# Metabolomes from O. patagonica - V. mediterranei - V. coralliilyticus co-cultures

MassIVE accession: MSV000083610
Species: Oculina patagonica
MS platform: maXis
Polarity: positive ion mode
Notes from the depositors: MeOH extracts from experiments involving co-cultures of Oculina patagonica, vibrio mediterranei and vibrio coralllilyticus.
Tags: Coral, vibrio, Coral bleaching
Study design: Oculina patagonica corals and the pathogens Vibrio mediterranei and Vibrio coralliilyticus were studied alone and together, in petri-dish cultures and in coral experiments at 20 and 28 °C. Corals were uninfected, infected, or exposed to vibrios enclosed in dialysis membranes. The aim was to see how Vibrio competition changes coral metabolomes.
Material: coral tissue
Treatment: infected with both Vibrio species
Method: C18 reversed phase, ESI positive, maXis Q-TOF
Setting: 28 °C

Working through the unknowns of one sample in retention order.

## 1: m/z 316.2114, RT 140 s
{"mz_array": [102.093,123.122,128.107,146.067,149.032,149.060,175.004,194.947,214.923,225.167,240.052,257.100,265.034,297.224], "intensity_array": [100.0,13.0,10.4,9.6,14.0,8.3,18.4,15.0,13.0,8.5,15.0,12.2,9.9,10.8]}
Ion formula probably C16H30NO5+. This spectrum alone may not be enough to confirm it.
Assigned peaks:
149.060 = C9H9O2+ (C7H21NO3 lost)
128.107 = C7H14NO+ (C9H16O4 lost)
102.093 = C5H12NO+

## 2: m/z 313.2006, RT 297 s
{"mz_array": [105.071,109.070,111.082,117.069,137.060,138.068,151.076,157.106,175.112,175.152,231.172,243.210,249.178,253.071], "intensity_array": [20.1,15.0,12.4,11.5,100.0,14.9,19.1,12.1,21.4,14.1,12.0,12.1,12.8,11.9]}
C17H29O5+; most likely C17H28O5 as [M+H]+. No structure assigned.
Assigned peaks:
151.076 = C9H11O2+ (C8H18O3 lost)
137.060 = C8H9O2+ (C9H20O3 lost)
117.069 = C9H9+ (C8H20O5 lost)
105.071 = C8H9+

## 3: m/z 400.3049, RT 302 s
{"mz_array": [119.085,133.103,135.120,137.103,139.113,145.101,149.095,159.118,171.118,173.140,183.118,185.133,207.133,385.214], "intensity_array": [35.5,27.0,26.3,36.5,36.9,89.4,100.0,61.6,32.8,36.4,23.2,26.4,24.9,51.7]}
Ion formula probably C22H42NO5+.
Assigned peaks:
185.133 = C14H17+
183.118 = C14H15+
171.118 = C13H15+
159.118 = C12H15+
149.095 = C10H13O+
145.101 = C11H13+
139.113 = C9H15O+
119.085 = C9H11+

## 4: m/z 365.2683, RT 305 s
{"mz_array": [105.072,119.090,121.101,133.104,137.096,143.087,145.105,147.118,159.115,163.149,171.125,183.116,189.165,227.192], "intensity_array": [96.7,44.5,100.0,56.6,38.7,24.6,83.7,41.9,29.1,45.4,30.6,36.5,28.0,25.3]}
Ion formula C22H37O4+; adduct and structure open. Some main peaks are unassigned, so the spectrum may be mixed.

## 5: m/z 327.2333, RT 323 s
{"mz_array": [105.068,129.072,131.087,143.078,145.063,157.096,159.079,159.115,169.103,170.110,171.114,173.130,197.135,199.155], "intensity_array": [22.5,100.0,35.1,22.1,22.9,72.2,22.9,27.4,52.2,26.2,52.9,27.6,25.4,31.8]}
Ion formula probably C22H31O2+. Some main peaks are unassigned, so the spectrum may be mixed.

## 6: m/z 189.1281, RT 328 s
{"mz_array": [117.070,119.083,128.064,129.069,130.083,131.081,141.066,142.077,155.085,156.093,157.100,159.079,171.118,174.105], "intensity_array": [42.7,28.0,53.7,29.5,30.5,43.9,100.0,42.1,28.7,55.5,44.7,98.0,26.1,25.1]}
Ion formula probably C13H17O+. Some main peaks are unassigned, so the spectrum may be mixed.

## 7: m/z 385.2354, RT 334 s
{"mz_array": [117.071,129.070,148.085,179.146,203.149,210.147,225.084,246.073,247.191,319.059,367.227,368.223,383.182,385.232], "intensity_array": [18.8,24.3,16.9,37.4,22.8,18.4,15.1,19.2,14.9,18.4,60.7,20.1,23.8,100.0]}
Precursor loses H2O to 367.227. Small ions: 129.070 C10H9+.

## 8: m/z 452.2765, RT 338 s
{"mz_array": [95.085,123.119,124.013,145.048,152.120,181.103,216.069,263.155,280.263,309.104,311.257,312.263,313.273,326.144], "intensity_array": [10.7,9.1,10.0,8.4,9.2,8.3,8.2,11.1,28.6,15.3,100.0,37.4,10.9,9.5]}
Ion formula probably C21H43NO7P+. Likely class: Glycerophospholipids.
Assigned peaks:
313.273 = C19H37O3+ (C2H6NO4P lost)
311.257 = C19H35O3+ (C2H8NO4P lost)
280.263 = C18H34NO+ (C3H9O6P lost)
145.048 = C6H9O4+
95.085 = C7H11+

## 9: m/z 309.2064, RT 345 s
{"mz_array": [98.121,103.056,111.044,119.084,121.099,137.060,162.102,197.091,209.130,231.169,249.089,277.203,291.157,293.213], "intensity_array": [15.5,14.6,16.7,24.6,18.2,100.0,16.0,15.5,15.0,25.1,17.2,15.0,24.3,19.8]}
Ion formula probably C18H29O4+. Some main peaks are unassigned, so the spectrum may be mixed.

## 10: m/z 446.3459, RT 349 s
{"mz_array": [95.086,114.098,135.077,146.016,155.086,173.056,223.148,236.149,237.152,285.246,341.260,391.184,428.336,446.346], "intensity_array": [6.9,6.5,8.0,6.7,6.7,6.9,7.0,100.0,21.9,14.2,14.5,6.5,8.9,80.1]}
Ion formula probably C24H48NO6+.
Assigned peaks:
446.346 = C24H48NO6+ precursor
428.336 = C24H46NO5+ (H2O lost)
236.149 = C10H22NO5+
223.148 = C17H19+
155.086 = C12H11+
95.086 = C7H11+

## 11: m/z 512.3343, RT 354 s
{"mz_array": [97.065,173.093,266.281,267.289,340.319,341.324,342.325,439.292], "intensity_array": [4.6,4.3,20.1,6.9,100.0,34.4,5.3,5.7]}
Ion formula probably C24H51NO8P+.
Chance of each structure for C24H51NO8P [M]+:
CCCCCCCCCCCCCCCC(=O)C(C(O)O[P+]([O-])(O)OCC(O)CO)[N+](C)(C)C (15%)
not listed (85%)
Assigned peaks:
340.319 = C21H42NO2+ (C3H9O6P lost)
97.065 = C6H9O+

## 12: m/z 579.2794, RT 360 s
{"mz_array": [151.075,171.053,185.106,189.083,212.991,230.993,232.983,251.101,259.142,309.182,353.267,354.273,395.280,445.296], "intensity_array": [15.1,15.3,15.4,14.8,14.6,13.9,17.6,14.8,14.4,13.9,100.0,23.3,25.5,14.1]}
Ion formula probably C25H48NaO11S+. A better scan would help confirm this.

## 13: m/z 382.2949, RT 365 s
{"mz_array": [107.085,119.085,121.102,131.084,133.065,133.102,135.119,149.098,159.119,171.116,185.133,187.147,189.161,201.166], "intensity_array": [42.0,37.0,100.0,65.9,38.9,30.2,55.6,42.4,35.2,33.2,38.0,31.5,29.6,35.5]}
Ion formula probably C22H40NO4+. Some main peaks are unassigned, so the spectrum may be mixed.

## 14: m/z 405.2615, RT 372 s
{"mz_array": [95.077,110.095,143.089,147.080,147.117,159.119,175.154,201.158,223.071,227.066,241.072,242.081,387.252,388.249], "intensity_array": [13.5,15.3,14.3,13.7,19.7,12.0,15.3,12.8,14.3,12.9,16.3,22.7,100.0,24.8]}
Precursor loses H2O to 387.252. Small ions: 147.117 C11H15+. Formula candidates: C19H37N2O7+ (47% of fragment height).

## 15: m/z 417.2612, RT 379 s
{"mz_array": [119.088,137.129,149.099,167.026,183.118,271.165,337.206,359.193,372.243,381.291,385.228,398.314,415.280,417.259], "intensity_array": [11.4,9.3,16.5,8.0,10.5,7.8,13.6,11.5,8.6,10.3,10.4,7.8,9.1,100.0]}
C23H38NaO5+; most likely C23H38O5 as [M+Na]+. No structure assigned.

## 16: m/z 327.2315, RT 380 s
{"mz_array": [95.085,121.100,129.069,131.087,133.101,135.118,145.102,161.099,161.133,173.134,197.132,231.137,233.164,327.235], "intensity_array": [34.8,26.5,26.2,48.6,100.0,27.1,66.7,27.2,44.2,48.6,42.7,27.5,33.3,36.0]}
Ion formula probably C22H31O2+.
Assigned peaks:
327.235 = C22H31O2+ precursor
231.137 = C15H19O2+ (C7H12 lost)
197.132 = C15H17+ (C7H14O2 lost)
173.134 = C13H17+ (C9H14O2 lost)
161.133 = C12H17+ (C10H14O2 lost)
145.102 = C11H13+ (C11H18O2 lost)
135.118 = C10H15+ (C12H16O2 lost)
133.101 = C10H13+ (C12H18O2 lost)
131.087 = C10H11+ (C12H20O2 lost)
129.069 = C10H9+ (C12H22O2 lost)
95.085 = C7H11+

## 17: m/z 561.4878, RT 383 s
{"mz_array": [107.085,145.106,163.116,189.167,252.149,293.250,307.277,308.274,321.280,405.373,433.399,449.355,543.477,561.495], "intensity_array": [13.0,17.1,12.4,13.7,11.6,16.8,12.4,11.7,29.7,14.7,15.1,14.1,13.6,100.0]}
Precursor loses H2O to 543.477.

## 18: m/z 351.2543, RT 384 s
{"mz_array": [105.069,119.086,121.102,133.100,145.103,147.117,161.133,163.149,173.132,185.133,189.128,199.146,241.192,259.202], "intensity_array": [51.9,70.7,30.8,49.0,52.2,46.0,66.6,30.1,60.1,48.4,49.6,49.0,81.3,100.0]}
Ion formula C21H35O4+; adduct and structure open. Some main peaks are unassigned, so the spectrum may be mixed.

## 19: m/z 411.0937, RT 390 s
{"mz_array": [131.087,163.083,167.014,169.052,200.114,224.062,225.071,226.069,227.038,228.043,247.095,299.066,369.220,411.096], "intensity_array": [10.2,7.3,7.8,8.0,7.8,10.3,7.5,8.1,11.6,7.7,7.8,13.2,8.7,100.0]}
Ion formula probably C20H15F3N2NaO3+. This ion alone may not settle the call.

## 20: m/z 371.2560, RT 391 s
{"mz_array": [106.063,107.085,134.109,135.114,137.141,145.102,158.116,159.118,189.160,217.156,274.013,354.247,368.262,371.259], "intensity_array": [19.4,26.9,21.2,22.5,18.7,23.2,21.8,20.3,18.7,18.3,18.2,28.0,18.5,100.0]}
Ion formula probably C24H35O3+. A better scan would help confirm this. Some main peaks are unassigned, so the spectrum may be mixed.

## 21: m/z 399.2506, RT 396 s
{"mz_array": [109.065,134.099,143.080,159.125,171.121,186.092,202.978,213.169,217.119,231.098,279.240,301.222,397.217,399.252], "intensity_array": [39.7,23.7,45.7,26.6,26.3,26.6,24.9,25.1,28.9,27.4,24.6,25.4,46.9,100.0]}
Unassigned.

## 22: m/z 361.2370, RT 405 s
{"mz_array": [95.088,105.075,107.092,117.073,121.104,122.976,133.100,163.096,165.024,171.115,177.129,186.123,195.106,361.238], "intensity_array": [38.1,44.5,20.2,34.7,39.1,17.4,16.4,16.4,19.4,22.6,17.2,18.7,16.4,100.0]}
Ion formula probably C22H33O4+. Some main peaks are unassigned, so the spectrum may be mixed.

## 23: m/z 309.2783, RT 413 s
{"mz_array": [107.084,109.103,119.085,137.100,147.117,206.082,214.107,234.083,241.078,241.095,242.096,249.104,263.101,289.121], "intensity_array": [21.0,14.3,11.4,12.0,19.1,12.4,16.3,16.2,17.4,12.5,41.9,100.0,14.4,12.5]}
Ion formula probably C20H37O2+. Some main peaks are unassigned, so the spectrum may be mixed.

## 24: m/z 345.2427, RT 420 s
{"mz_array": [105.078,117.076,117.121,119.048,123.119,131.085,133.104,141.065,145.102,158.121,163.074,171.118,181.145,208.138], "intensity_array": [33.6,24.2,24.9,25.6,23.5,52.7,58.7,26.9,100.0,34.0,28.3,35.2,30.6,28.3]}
Ion formula C22H33O3+; adduct and structure open. Some main peaks are unassigned, so the spectrum may be mixed.

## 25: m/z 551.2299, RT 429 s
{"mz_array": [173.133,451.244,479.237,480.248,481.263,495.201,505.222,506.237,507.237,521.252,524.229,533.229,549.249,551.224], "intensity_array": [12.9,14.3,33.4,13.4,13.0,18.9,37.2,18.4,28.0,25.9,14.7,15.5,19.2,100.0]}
Precursor loses CH2O2 to 505.222. Small ions: 173.133 C13H17+.

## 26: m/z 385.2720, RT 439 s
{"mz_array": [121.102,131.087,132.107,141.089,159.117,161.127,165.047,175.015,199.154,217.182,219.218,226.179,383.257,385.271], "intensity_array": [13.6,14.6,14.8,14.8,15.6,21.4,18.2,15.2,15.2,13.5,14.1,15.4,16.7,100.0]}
Small ions: 159.117 C12H15+, 131.087 C10H11+, 121.102 C9H13+.

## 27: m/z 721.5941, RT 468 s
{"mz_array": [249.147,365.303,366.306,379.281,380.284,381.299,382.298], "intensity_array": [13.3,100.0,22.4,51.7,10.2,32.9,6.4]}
Formula candidates: C39H81N2O9+ (93% of fragment height).

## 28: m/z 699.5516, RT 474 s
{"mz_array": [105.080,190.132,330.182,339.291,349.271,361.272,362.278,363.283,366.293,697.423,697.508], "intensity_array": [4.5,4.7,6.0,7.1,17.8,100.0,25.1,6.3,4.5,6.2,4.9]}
Ion formula C42H76NaO6+; adduct and structure open. A better scan would help confirm this.
Assigned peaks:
349.271 = C20H38NaO3+
339.291 = C21H39O3+

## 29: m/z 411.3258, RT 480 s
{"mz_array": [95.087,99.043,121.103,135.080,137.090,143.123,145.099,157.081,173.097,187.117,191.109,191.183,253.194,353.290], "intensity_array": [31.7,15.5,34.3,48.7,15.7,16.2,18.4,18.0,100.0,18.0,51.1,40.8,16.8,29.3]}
Ion formula probably C28H43O2+. Some main peaks are unassigned, so the spectrum may be mixed.
